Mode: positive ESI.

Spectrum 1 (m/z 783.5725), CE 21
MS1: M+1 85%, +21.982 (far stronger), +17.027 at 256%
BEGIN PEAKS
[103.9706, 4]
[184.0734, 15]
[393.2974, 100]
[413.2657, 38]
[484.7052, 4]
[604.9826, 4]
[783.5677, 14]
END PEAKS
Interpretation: Likely formula C46H80O8 ([M+Na]+, ion C46H80NaO8+). Confidence 0.82. Retention time: 5.9 min.
Peaks: 184.0734: C9H12O4+•; 393.2974: C22H42NaO4+; 413.2657: C24H38NaO4+; 783.5677: precursor

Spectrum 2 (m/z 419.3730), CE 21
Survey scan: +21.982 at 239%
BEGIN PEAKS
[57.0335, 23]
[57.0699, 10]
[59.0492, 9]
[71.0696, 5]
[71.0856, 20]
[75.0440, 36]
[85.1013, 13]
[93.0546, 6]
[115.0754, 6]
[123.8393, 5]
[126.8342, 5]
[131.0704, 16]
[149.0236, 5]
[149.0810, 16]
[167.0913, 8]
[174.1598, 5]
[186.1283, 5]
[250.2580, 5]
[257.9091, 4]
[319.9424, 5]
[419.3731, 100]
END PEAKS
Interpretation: [M+H]+ of C24H50O5; a weak lead is 3-(2-hydroxy-3-octadecoxypropoxy)propane-1,2-diol, CCCCCCCCCCCCCCCCCCOCC(O)COCC(O)CO or something close to it. Class: Glycerolipids. Confidence 0.52. Retention time: 5.8 min.
Peaks: 57.0335: C3H5O+; 57.0699: C4H9+; 59.0492: C3H7O+; 71.0856: C5H11+; 75.0440: C3H7O2+; 85.1013: C6H13+; 93.0546: C3H9O3+; 115.0754: C6H11O2+; 131.0704: C6H11O3+; 149.0810: C6H13O4+; 167.0913: C6H15O5+; 419.3731: precursor
Possible structures for C24H50O5 [M+H]+ (probability): 3-(2-hydroxy-3-octadecoxypropoxy)propane-1,2-diol, CCCCCCCCCCCCCCCCCCOCC(O)COCC(O)CO, p=30%; CC(C)CCCCCCCCCCCCCCCOCC(O)COCC(O)CO, p=23%; CCCCCCC(C)CCCCCCCCCCOCC(O)COCC(O)CO, p=5%; none of these, p=42%

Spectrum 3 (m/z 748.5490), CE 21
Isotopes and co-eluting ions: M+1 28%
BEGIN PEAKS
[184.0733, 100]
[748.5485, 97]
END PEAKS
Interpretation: A weak lead: PC 32:1;O, C40H78NO9P, [M+H]+. Confidence 0.80. Retention time: 5.8 min.
Peaks: 184.0733: C5H15NO4P+; 748.5485: precursor

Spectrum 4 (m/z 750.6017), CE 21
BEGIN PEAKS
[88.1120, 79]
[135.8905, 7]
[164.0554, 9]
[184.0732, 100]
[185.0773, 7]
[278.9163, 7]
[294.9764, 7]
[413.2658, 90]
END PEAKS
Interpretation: Tentative formulas, best first: C41H85NO8P+ 0.37. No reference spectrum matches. Retention time: 5.9 min.

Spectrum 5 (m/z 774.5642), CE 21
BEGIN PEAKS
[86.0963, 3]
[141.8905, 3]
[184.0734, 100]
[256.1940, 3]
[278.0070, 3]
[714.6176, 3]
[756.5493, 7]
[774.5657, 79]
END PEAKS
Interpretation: Likely the lipid PC 34:2;O (C42H80NO9P, [M+H]+). Confidence 0.85. Retention time: 5.9 min.
Peaks: 184.0734: C5H15NO4P+; 774.5657: precursor

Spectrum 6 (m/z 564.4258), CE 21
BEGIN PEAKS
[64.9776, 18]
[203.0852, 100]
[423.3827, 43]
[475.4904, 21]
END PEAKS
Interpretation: Best ion formula, uncertain: C33H58NO6+. Confidence 0.52. Retention time: 5.8 min.
Peaks: 203.0852: C16H11+; 423.3827: C27H51O3+

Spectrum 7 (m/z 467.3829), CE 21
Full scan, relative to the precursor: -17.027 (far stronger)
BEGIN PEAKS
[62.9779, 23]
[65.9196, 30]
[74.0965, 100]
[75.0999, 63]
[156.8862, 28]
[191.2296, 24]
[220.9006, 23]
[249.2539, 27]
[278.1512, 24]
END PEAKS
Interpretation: Best ion formula, uncertain: C27H51N2O4+. This ion alone may not settle the call. Much of the strong signal is not assigned to this ion. Retention time: 5.9 min.

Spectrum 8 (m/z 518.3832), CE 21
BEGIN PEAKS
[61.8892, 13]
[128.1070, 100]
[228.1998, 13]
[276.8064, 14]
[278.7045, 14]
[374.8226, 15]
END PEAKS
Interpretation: Best ion formula, uncertain: C31H52NO5+. A better scan would help confirm this. Confidence 0.82. Retention time: 5.8 min.
Peaks: 128.1070: C7H14NO+

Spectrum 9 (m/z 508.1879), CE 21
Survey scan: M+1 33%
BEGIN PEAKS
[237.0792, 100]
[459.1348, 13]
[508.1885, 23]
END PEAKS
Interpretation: Tentative formulas, best first: C27H27FN3O6+ 0.20. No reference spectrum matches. Retention time: 6.0 min.

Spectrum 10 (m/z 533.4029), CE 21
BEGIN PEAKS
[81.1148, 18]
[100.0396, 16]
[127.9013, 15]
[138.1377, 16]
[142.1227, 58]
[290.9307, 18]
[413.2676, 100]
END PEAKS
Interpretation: No formula scored well. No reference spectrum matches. Retention time: 5.9 min.

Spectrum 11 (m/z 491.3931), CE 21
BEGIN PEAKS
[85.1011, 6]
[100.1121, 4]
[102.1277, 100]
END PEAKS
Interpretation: Best ion formula, uncertain: C30H52NO4+. What was isolated is the M+1 isotope of that ion. Confidence 0.81. Retention time: 5.9 min.

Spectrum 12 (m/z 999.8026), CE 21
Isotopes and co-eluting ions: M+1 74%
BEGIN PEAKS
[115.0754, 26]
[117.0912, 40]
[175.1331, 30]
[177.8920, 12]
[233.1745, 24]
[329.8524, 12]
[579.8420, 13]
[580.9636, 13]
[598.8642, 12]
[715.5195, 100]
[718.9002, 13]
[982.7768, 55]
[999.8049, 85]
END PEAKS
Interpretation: Losses from the precursor: NH3 to 982.7768. No formula scored well. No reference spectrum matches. Retention time: 5.9 min.

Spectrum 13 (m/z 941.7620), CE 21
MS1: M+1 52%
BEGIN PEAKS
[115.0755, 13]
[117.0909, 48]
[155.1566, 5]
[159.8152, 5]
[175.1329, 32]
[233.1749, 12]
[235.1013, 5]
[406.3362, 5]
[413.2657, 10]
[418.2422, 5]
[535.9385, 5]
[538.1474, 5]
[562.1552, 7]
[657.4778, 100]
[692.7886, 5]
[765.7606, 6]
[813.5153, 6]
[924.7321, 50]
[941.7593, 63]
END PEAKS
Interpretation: No formula scored well. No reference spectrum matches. Retention time: 5.8 min.

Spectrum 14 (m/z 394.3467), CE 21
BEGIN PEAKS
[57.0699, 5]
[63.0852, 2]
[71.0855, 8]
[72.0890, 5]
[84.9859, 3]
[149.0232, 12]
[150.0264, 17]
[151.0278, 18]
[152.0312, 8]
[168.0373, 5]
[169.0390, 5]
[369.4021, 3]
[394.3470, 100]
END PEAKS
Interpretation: No formula scored well. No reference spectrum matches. The spectrum may be mixed. Retention time: 5.8 min.

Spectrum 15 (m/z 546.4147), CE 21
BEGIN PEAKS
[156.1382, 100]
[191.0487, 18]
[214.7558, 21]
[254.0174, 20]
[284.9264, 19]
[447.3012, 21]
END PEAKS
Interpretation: Tentative formulas, best first: C33H56NO5+ 0.34. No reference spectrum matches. Retention time: 5.9 min.

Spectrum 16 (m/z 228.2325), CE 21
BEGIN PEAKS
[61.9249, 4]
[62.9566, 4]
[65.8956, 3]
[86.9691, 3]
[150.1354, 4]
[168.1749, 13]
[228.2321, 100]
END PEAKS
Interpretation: Best ion formula, uncertain: C14H30NO+. A better scan would help confirm this. Retention time: 5.9 min.

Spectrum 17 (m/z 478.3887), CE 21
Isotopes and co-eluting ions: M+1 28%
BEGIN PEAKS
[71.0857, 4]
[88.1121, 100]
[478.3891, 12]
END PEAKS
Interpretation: Best ion formula, uncertain: C29H52NO4+. Class: Steroids and steroid derivatives. Confidence 0.72. Retention time: 6.0 min.
Peaks: 71.0857: C5H11+; 88.1121: C5H14N+; 478.3891: precursor

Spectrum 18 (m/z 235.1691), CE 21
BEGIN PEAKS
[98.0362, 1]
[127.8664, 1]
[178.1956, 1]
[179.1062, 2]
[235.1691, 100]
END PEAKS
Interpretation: Best ion formula, uncertain: C15H23O2+. Confidence 0.89. Retention time: 5.8 min.
Peaks: 179.1062: C11H15O2+ loss of C4H8; 235.1691: precursor

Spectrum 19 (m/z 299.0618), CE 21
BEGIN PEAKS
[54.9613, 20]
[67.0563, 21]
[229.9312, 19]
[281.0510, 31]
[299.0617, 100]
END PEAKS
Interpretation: Best ion formula, uncertain: C9H15O11+. May be an in-source fragment. Retention time: 5.9 min.

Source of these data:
Species: Homo sapiens; human cytomegalovirus
MS platform: Thermo Orbitrap Exploris 240
Material: cultured primary fibroblast cells
Method: positive mode, reversed phase C18
Time: 72 hours post infection
Strain: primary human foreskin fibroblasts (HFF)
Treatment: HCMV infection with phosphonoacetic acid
Dose: 100 ug/mL
Study: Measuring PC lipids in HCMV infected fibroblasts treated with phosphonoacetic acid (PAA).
